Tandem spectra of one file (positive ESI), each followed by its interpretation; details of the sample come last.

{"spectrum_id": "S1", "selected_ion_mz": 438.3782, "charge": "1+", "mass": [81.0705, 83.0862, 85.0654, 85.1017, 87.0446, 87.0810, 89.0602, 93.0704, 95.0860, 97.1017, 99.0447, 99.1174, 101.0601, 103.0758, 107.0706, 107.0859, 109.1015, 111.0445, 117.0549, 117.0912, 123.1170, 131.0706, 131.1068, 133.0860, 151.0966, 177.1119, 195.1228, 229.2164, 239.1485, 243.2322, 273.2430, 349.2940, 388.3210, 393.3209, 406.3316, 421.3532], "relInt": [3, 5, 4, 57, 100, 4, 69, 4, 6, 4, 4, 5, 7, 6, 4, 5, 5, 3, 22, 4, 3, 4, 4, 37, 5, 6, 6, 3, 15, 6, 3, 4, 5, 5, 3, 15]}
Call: Best ion formula, uncertain: C23H52NO6+. Elutes at 10.7 min.
Possible structures for C23H48O6 [M+NH4]+ (probability): 2-[2-[2-[2-(2-tridecoxyethoxy)ethoxy]ethoxy]ethoxy]ethanol, CCCCCCCCCCCCCOCCOCCOCCOCCOCCO (0.14) | other (0.86)
Peak formulas, by exact mass: m/z 83.0862 C6H11+ | m/z 85.1017 C6H13+ | m/z 87.0446 C4H7O2+ | m/z 95.0860 C7H11+ | m/z 99.0447 C5H7O2+ | m/z 99.1174 C7H15+ | m/z 101.0601 C5H9O2+ | m/z 103.0758 C5H11O2+ | m/z 107.0706 C4H11O3+ | m/z 107.0859 C8H11+ | m/z 109.1015 C8H13+ | m/z 117.0549 C5H9O3+ | m/z 131.0706 C6H11O3+ | m/z 131.1068 C7H15O2+ | m/z 151.0966 C6H15O4+ | m/z 195.1228 C8H19O5+ | m/z 421.3532 C23H49O6+ (NH3 lost)

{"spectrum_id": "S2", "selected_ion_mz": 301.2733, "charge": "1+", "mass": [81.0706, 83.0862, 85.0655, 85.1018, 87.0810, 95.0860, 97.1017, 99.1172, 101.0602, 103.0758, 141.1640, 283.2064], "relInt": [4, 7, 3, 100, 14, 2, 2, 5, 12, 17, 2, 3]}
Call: C18H37O3+; most likely C18H36O3 as [M+H]+. No structure assigned. Elutes at 10.8 min.
Peak formulas, by exact mass: m/z 83.0862 C6H11+ | m/z 85.1018 C6H13+ | m/z 87.0810 C5H11O+ | m/z 99.1172 C7H15+ | m/z 101.0602 C5H9O2+ | m/z 103.0758 C5H11O2+ (C13H26O lost)

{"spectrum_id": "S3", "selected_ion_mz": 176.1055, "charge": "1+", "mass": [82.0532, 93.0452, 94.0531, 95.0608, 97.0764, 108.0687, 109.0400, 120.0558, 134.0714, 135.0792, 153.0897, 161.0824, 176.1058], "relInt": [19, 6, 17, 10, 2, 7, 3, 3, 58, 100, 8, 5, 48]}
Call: By mass alone: 134.0714 C7H8N3+. Elutes at 11.2 min.

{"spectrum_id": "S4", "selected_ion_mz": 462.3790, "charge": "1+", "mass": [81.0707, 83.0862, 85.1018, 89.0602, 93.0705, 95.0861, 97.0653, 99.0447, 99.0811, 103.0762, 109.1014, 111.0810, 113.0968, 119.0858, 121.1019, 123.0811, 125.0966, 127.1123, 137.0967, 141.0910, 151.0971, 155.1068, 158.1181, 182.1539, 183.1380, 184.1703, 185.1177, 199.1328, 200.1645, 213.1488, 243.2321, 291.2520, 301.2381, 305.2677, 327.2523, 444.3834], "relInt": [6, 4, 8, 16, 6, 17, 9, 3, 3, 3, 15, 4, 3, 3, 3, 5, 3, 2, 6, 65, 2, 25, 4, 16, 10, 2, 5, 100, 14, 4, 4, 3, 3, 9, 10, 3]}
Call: Best ion formula, uncertain: C25H52NO6+. Another ion of the same compound would help confirm this. Elutes at 11.3 min.
Peak formulas, by exact mass: m/z 81.0707 C6H9+ | m/z 85.1018 C6H13+ | m/z 93.0705 C7H9+ | m/z 95.0861 C7H11+ | m/z 97.0653 C6H9O+ | m/z 109.1014 C8H13+ | m/z 123.0811 C8H11O+ | m/z 137.0967 C9H13O+ | m/z 141.0910 C8H13O2+ | m/z 155.1068 C9H15O2+ | m/z 158.1181 C8H16NO2+ | m/z 182.1539 C11H20NO+ | m/z 183.1380 C11H19O2+ | m/z 185.1177 C10H17O3+ | m/z 199.1328 C11H19O3+ | m/z 200.1645 C11H22NO2+

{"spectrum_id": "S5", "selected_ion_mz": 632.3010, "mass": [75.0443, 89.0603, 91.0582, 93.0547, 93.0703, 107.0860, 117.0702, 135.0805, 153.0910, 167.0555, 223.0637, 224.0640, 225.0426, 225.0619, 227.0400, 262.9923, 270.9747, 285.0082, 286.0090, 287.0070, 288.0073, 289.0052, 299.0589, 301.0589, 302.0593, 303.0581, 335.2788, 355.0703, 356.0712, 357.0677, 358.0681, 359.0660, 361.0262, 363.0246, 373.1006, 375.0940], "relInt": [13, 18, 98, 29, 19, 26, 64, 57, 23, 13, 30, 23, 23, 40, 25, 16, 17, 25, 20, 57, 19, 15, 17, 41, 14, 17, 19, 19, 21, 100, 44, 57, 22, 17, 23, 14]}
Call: By mass alone: 135.0805 C9H11O+, 117.0702 C9H9+, 107.0860 C8H11+, 93.0703 C7H9+, 93.0547 C3H9O3+, 89.0603 C4H9O2+, 75.0443 C3H7O2+. Possible markers: 89.0603 (polyethylene glycol unit). Elutes at 11.4 min.

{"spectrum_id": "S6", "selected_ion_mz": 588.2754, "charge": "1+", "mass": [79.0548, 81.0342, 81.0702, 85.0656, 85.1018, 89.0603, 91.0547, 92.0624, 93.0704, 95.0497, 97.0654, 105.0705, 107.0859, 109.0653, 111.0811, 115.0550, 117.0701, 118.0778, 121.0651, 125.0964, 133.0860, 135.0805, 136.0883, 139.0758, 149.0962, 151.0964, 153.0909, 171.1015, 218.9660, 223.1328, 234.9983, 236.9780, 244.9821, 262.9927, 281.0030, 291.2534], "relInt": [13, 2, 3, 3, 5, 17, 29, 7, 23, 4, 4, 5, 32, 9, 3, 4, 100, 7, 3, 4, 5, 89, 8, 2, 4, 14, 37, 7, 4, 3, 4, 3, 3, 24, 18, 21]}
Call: By mass alone: 135.0805 C9H11O+, 117.0701 C9H9+, 109.0653 C7H9O+, 107.0859 C8H11+, 105.0705 C8H9+, 93.0704 C7H9+, 91.0547 C7H7+, 89.0603 C4H9O2+, 79.0548 C6H7+. Possible markers: 91.0547 (benzyl or tropylium), 89.0603 (polyethylene glycol unit). Elutes at 11.4 min.

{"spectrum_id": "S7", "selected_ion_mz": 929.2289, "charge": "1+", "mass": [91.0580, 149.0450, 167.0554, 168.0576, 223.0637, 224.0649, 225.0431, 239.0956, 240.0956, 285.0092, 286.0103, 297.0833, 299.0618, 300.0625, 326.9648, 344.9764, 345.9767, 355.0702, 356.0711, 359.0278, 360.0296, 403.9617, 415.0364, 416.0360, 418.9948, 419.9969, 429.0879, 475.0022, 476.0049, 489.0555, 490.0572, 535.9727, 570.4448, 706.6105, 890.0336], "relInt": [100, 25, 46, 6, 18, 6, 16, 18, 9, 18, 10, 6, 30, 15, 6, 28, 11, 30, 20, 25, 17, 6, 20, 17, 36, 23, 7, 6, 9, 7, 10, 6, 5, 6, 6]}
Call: Likely siloxane background ion. Elutes at 11.7 min.

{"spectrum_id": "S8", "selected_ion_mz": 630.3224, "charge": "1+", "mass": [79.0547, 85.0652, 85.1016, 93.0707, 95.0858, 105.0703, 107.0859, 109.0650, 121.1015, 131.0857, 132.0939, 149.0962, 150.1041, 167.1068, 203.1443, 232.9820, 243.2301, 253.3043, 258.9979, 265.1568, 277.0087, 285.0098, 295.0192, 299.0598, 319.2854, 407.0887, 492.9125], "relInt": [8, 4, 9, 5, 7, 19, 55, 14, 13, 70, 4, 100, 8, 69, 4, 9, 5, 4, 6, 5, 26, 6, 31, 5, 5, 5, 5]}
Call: By mass alone: 149.0962 C10H13O+, 131.0857 C10H11+, 121.1015 C9H13+, 109.0650 C7H9O+, 107.0859 C8H11+, 105.0703 C8H9+, 95.0858 C7H11+, 93.0707 C7H9+, 85.1016 C6H13+, 79.0547 C6H7+. Elutes at 12.1 min.

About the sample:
Source given for the study: environmental samples
Instrument: Q Exactive
Preparation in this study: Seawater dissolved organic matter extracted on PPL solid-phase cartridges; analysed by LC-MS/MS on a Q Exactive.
This injection: extract: PPL solid phase extraction; material: seawater dissolved organic matter (PPL extract); setting: coastal survey (SMART)
Data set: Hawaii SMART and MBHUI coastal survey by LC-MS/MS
